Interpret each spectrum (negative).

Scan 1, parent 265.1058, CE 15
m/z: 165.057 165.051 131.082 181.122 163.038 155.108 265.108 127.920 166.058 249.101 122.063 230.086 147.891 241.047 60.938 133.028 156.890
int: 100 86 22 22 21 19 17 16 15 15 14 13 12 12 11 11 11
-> Ion formula C12H18NaO5-; adduct and structure open. This ion alone may not settle the call. Much of the strong signal is not assigned to this ion. Retention time: 5.2 min.

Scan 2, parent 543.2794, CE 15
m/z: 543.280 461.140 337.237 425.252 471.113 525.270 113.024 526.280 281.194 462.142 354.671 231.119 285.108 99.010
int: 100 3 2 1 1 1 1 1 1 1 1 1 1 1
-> Precursor loses H2O to 525.270. No formula scored well. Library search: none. Retention time: 5.6 min.

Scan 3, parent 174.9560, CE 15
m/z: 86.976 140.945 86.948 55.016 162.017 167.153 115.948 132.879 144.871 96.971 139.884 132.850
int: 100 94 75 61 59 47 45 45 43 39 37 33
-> Tentative composition CH5O6P2-. A better scan would help confirm this. Much of the strong signal is not assigned to this ion. Retention time: 5.5 min.

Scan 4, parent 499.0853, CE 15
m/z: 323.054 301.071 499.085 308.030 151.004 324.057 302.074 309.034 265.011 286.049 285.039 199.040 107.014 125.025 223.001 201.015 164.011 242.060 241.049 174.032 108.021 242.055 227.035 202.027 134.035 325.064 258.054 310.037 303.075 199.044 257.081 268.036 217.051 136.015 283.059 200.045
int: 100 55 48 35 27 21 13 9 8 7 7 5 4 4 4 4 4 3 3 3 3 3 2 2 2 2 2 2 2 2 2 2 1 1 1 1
ion: [C16H12NaO6-] - [C22H20NaO12- (precursor)] - - - - - - - - [C12H7O3-] - [C6H5O3-] - - - - - - - - - - - - - - - - - - - - - -
-> Ion C22H20NaO12-, likely [M+Na-2H]- of C22H22O12; structure open. This ion alone may not settle the call. Retention time: 5.1 min.

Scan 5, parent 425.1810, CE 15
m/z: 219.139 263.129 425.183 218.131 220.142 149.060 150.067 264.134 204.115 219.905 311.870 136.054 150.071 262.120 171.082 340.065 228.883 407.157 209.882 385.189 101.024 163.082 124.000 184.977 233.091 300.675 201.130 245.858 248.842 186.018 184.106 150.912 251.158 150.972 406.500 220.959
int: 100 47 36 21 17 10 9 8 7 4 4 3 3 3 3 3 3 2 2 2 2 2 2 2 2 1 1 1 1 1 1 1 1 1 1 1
ion: [C14H19O2-] [C15H19O4-] [C21H29O9- (precursor)] - - [C9H9O2-] - - - - - - - - - - - - - - - - - - - - - - - - - - - - - -
-> Ion C21H29O9-, likely [M-H]- of C21H30O9; structure open. Retention time: 5.1 min.
Chance of each structure for C21H30O9 [M-H]-: 44% gamma-CEHC Glc, Cc1c(OC2OC(CO)C(O)C(O)C2O)cc2c(c1C)OC(C)(CCC(=O)O)CC2; 56% other

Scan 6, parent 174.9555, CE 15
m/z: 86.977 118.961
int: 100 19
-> Ion formula CH5O6P2-; adduct and structure open. A better scan would help confirm this. Much of the strong signal is not assigned to this ion. Retention time: 5.4 min.

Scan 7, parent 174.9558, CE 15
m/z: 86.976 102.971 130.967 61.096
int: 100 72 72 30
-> Reads as calcium adduct ion (CaC4H2NO3Na-). Retention time: 5.2 min.

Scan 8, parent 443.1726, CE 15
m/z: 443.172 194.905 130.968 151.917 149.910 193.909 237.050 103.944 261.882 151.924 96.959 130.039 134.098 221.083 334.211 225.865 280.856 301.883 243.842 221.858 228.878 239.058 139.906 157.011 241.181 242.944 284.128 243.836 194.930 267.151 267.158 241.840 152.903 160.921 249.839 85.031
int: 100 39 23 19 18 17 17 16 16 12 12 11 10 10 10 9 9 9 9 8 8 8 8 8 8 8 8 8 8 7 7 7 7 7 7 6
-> No formula scored well. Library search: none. Retention time: 5.3 min.

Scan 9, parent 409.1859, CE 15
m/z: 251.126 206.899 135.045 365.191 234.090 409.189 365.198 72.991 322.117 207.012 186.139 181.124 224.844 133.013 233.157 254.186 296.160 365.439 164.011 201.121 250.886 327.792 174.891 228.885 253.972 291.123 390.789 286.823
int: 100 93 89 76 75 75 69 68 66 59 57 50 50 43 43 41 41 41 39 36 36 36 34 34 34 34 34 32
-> Tentative composition C21H29O8-. A better scan would help confirm this. Much of the strong signal is not assigned to this ion. Retention time: 5.5 min.

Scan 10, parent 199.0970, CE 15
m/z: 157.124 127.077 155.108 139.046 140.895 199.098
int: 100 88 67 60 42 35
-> Tentative composition C10H15O4-. Much of the strong signal is not assigned to this ion. Retention time: 5.5 min.

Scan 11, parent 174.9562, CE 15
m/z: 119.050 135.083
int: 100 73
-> Likely inorganic or metal-containing ion. A better scan would help confirm this. Retention time: 5.0 min.

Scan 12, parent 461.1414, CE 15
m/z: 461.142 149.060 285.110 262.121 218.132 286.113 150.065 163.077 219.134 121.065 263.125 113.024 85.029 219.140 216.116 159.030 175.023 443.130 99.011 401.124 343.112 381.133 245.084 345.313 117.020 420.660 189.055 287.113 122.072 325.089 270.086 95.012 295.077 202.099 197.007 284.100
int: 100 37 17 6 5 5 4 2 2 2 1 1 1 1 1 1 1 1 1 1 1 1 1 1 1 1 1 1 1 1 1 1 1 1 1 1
ion: [C21H26NaO10- (precursor)] [C9H9O2-] [C15H18NaO4-] - - - - [C10H11O2-] - [C8H9O-] - - - - - - - - - - - - - - - - - - - - - - - - - -
-> [M+Na-2H]- of C21H28O10; a weak lead is gamma-CEHC glucuronide, Cc1c(OC2OC(C(=O)O)C(O)C(O)C2O)cc2c(c1C)OC(C)(CCC(=O)O)CC2 or something close to it. This ion alone may not settle the call. Retention time: 5.6 min.

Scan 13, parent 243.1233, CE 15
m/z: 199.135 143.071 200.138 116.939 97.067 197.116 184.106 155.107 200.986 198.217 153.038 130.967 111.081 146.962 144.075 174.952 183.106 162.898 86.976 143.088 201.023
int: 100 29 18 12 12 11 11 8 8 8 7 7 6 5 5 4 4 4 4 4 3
ion: [C11H19O3-] [C7H11O3-] - - [C6H9O-] - - [C9H15O2-] - - - - [C7H11O-] - - - - - - - -
-> Tentative composition C12H19O5-. Retention time: 5.1 min.

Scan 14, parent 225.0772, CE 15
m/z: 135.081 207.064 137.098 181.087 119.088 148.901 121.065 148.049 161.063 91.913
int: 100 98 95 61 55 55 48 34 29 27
ion: [C9H11O-] - [C9H13O-] [C10H13O3-] - - [C8H9O-] - - -
-> Tentative composition C11H13O5-. Retention time: 5.0 min.
Chance of each structure for C11H14O5 [M-H]-: 23% 2-(2-carboxyethyl)-5-ethyl-4-methylfuran-3-carboxylic acid, CCc1oc(CCC(=O)O)c(C(=O)O)c1C; 6% 3,4-dimethyl-5-carboxymethyl-2-furanpropanoic acid, Cc1c(CCC(=O)O)oc(CC(=O)O)c1C; 6% 2-(2-carboxyethyl)-5-propylfuran-3-carboxylic acid, CCCc1cc(C(=O)O)c(CCC(=O)O)o1; 65% other

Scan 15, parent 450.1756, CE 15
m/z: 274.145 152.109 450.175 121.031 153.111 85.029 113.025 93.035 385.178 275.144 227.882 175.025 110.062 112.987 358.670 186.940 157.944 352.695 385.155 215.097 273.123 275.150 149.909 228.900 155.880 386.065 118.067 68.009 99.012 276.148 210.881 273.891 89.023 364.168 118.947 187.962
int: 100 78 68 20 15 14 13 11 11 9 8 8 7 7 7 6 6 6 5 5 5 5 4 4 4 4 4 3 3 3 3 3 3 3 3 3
ion: [C16H20NO3-] [C9H14NO-] [C22H28NO9- (precursor)] [C7H5O2-] - [C4H5O2-] [C5H5O3-] [C6H5O-] - [C20H19O-] - [C6H7O6-] [C6H8NO-] [C4HO4-] - - - - - - - - - - - - - - - - - - - - - -
-> Ion C22H28NO9-, likely [M-H]- of C22H29NO9; structure open. Retention time: 5.1 min.

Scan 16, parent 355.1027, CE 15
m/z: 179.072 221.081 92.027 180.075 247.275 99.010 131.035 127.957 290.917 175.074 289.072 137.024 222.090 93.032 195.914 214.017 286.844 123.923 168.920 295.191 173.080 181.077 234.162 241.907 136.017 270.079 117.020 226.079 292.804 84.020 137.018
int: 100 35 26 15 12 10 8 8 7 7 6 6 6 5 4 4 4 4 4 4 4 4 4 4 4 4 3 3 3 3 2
ion: [C10H11O3-] [C12H13O4-] - - - [C4H3O3-] [C5H7O4-] - - - [C15H13O6-] [C7H5O3-] - - - - - - - - - - - - - - - - - - -
-> Tentative composition C16H19O9-. Retention time: 5.5 min.

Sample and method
MS platform: Waters SYNAPT G2-S
